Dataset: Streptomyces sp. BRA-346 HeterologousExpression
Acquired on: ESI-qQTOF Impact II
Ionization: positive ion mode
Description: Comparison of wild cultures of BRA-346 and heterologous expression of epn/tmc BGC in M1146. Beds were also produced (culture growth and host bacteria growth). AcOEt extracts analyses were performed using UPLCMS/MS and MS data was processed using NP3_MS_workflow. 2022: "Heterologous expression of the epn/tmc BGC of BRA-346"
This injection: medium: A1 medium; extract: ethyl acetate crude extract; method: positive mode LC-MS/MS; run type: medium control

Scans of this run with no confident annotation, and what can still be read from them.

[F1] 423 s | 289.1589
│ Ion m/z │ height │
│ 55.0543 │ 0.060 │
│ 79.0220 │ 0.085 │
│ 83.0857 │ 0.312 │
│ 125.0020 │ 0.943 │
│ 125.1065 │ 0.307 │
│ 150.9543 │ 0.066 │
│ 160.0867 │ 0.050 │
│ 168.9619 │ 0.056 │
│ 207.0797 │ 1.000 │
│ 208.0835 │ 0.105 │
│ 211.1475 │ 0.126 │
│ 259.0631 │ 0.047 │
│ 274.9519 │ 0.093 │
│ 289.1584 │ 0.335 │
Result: Best ion formula, uncertain: C13H25N2O3S+.

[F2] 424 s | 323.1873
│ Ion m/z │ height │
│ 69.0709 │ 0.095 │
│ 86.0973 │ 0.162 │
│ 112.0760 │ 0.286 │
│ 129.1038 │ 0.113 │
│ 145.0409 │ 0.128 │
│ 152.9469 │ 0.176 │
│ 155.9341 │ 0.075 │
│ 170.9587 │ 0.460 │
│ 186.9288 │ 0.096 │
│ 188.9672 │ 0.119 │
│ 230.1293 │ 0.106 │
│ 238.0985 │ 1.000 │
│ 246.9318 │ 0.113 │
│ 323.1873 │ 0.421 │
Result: Fragments with one fitting formula: 112.0760 C6H10NO+, 86.0973 C5H12N+. Commonly read as 86.0973 (leucine or isoleucine immonium), though other structures fit.

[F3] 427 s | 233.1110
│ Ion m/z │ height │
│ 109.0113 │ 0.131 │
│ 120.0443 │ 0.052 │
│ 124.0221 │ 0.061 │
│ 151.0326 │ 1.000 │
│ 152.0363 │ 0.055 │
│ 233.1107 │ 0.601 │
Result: [M+H]+ of C13H16N2S, probably N-Cyclohexyl-1,3-benzothiazol-2-amine, c1ccc2sc(NC3CCCCC3)nc2c1. Class: Benzothiazoles. (p = 0.77).
Ranked candidates for C13H16N2S [M+H]+: N-Cyclohexyl-1,3-benzothiazol-2-amine, c1ccc2sc(NC3CCCCC3)nc2c1 (0.77) | none of these (0.23)

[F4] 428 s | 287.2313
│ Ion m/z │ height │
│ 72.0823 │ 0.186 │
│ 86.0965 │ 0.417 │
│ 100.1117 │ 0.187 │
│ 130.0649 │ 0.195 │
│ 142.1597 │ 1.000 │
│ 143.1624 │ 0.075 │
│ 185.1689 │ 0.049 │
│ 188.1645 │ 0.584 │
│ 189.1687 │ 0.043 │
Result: Fragments with one fitting formula: 86.0965 C5H12N+. Commonly read as 86.0965 (leucine or isoleucine immonium), though other structures fit.

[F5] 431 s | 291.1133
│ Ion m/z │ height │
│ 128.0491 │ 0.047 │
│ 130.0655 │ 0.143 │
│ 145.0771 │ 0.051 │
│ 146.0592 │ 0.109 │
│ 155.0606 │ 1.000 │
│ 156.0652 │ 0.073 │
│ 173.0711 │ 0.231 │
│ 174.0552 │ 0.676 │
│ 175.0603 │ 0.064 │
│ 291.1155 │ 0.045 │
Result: Fragments with one fitting formula: 145.0771 C9H9N2+, 130.0655 C9H8N+. Tentative formulas, best first: C18H15N2O2+ (score 0.86, explains 70%). Top candidate: [M+H]+ of C18H14N2O2.

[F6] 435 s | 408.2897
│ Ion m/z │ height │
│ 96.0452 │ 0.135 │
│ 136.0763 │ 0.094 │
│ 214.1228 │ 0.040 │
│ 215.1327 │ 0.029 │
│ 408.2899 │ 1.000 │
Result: Best ion formula, uncertain: C27H38NO2+. (p = 0.87)

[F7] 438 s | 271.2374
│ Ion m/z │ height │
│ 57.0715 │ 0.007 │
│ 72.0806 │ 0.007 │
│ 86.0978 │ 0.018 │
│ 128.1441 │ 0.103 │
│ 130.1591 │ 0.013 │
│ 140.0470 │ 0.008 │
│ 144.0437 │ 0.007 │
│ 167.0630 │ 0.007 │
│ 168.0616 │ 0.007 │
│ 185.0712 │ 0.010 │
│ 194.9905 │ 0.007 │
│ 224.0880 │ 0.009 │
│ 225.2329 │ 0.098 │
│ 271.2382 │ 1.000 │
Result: Neutral losses: CH2O2 to 225.2329. Fragments with one fitting formula: 130.1591 C8H20N+, 128.1441 C8H18N+, 72.0806 C4H10N+. Tentative formulas, best first: C15H31N2O2+ (score 0.48, explains 48%).

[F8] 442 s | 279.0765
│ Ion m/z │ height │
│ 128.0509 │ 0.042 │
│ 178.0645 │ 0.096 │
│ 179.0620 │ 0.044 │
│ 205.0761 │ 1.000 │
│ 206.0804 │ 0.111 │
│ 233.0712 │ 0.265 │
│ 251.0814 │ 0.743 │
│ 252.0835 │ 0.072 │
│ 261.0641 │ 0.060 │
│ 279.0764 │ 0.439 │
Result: Neutral losses: CO to 251.0814, CH2O2 to 233.0712, C2H2O3 to 205.0761.

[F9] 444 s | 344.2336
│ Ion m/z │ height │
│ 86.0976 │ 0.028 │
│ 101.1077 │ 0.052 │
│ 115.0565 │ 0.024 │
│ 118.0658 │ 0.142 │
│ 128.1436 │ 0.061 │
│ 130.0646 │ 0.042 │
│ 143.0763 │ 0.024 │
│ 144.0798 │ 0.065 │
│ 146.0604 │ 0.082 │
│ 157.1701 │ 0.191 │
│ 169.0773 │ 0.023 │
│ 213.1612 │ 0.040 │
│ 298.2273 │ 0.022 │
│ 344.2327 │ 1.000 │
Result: Fragments with one fitting formula: 157.1701 C9H21N2+, 128.1436 C8H18N+, 118.0658 C8H8N+. Tentative formulas, best first: C20H30N3O2+ (score 0.86, explains 64%). Top candidate: [M+H]+ of C20H29N3O2.

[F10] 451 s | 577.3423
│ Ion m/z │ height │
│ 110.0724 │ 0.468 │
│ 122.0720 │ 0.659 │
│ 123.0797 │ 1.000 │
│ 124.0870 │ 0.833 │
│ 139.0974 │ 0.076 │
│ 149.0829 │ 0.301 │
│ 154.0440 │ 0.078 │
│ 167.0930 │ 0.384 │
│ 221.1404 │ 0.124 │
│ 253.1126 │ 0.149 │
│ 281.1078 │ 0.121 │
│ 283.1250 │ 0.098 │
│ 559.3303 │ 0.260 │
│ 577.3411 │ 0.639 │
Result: Fragments with one fitting formula: 149.0829 C7H9N4+, 124.0870 C6H10N3+, 122.0720 C6H8N3+. Tentative formulas, best first: C30H49N4O5S+ (score 0.24, explains 83%).

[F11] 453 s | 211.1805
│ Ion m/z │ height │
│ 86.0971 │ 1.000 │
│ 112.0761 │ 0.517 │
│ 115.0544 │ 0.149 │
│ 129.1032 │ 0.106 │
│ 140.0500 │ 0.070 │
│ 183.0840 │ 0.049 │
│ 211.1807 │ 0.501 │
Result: [M+H]+ of C12H22N2O, probably N-cyclohexylpiperidine-1-carboxamide, O=C(NC1CCCCC1)N1CCCCC1. (p = 0.70).
Ranked candidates for C12H22N2O [M+H]+: N-cyclohexylpiperidine-1-carboxamide, O=C(NC1CCCCC1)N1CCCCC1 (0.70) | none of these (0.30)

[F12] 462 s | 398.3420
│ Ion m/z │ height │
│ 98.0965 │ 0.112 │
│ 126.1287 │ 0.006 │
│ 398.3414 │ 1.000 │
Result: [M+H]+ of C27H43NO; best candidate, uncertain: Solanidine, CC1CCC2C(C)C3C(CC4C5CC=C6CC(O)CCC6(C)C5CCC43C)N2C1. Class: Steroids and steroid derivatives. (p = 0.56).
Ranked candidates for C27H43NO [M+H]+: Solanidine, CC1CCC2C(C)C3C(CC4C5CC=C6CC(O)CCC6(C)C5CCC43C)N2C1 (0.56) | CC1=C2CC3C(CC=C4CC(O)CCC43C)C2CCC1C(C)C1CCC(C)CN1 (0.05) | none of these (0.39)

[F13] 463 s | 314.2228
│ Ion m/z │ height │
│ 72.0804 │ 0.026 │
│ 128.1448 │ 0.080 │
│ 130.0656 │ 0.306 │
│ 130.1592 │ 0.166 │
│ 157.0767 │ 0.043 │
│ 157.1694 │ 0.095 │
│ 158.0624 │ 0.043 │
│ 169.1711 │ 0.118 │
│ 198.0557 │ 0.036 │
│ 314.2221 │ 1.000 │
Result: Fragments with one fitting formula: 169.1711 C10H21N2+, 130.1592 C8H20N+, 130.0656 C9H8N+. Commonly read as 130.0656 (indole methylene), though other structures fit. Tentative formulas, best first: C19H28N3O+ (score 0.75, explains 63%). Top candidate: [M+H]+ of C19H27N3O.

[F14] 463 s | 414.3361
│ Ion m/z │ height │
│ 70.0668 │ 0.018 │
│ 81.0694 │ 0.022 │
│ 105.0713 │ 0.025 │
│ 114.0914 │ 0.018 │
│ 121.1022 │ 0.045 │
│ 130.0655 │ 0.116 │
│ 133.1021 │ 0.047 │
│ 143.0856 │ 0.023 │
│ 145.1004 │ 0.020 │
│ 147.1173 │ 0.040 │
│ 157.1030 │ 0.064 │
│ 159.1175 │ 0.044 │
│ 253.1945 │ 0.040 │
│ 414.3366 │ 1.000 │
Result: [M+H]+ of C27H43NO2; best candidate, uncertain: Solasodine, CC1CCC2(NC1)OC1CC3C4CC=C5CC(O)CCC5(C)C4CCC3(C)C1C2C. (p = 0.58).
Ranked candidates for C27H43NO2 [M+H]+: Solasodine, CC1CCC2(NC1)OC1CC3C4CC=C5CC(O)CCC5(C)C4CCC3(C)C1C2C (0.58) | CC1=C(CCC(C)CN)OC2CC3C4CC=C5CC(O)CCC5(C)C4CCC3(C)C12 (0.05) | CC1CCC2(NC1)OC1CC3C4CCC5CCC=C(O)C5(C)C4CCC3(C)C1C2C (0.04) | none of these (0.33)

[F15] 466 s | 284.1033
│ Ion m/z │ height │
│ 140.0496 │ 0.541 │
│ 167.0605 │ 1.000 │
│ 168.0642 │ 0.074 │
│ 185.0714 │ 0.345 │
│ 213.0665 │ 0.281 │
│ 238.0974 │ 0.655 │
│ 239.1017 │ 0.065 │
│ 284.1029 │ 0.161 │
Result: Neutral losses: CH2O2 to 238.0974. [M+H]+ of C15H13N3O3; best candidate, uncertain: 2-(9H-pyrido[3,4-b]indole-3-carbonylamino)propanoic acid, CC(NC(=O)c1cc2c(cn1)[nH]c1ccccc12)C(=O)O. (p = 0.63).
Ranked candidates for C15H13N3O3 [M+H]+: 2-(9H-pyrido[3,4-b]indole-3-carbonylamino)propanoic acid, CC(NC(=O)c1cc2c(cn1)[nH]c1ccccc12)C(=O)O (0.63) | CC(NC(=O)c1nccc2c1[nH]c1ccccc12)C(=O)O (in silico) (0.05) | none of these (0.32)
